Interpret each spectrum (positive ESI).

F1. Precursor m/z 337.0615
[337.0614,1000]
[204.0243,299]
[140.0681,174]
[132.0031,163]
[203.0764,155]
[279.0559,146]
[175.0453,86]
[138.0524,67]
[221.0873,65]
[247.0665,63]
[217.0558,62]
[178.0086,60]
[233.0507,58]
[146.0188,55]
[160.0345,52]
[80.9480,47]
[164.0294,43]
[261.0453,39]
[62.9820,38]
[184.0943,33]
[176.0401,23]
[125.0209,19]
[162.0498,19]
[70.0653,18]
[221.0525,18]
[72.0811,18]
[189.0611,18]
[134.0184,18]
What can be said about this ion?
Fragments with one fitting formula: 72.0811 C4H10N+, 70.0653 C4H8N+. tR 0.3 min.

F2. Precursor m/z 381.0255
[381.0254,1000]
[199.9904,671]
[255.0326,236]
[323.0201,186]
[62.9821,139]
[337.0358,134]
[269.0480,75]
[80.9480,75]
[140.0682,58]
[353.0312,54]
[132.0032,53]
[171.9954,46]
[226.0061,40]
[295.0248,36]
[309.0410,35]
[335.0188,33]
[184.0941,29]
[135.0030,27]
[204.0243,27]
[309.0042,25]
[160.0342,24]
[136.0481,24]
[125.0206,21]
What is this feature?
Best ion formula, uncertain: C14H10ClF4N2O4+. (p = 0.64). tR 0.3 min.
Fragment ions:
  381.0254 C14H10ClF4N2O4+ precursor
  353.0312 C13H10ClF4N2O3+ (CO lost)
  337.0358 C13H10ClF4N2O2+ (CO2 lost)
  323.0201 C12H8ClF4N2O2+ (C2H2O2 lost)
  309.0410 C12H10ClF4N2O+ (C2O3 lost)
  255.0326 C11H9ClFN2O2+ (C3HF3O2 lost)
  226.0061 C10H6ClFNO2+ (C4H4F3NO2 lost)
Candidates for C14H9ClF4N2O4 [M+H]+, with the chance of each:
  flufenpyr, Cc1c(C(F)(F)F)cnn(-c2cc(OCC(=O)O)c(Cl)cc2F)c1=O: 0.23
  not listed: 0.77

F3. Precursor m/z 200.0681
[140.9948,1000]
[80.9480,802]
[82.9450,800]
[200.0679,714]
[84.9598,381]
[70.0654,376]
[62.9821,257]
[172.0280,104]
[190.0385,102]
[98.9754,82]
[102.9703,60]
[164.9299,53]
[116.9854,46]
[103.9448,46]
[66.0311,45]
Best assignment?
Ion formula C7H15KNO3+; adduct and structure open. Another ion of the same compound would help confirm this. tR 0.3 min.

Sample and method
Organism or sample type: Rattus norvegicus
Acquired on: Q Exactive
Study design: Rat plasma metabolomics from a sleep study in Sprague-Dawley rats. Design crosses diet (prebiotic vs control chow), circadian disruption (CDR vs normal light-dark cycle) and social defeat (SD vs home cage control).
Preparation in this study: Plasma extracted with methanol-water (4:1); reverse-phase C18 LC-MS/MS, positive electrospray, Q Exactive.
Strain: Sprague-Dawley
Light cycle: circadian disruption
Treatment: control diet
Extract: methanol-water (4:1)
Latitude and longitude as deposited: 40.10 N, 102.50 W
Method: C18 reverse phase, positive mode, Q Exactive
Material: blood plasma
Time: day 60
Dataset: ONR Primary - Rat - plasma
Repository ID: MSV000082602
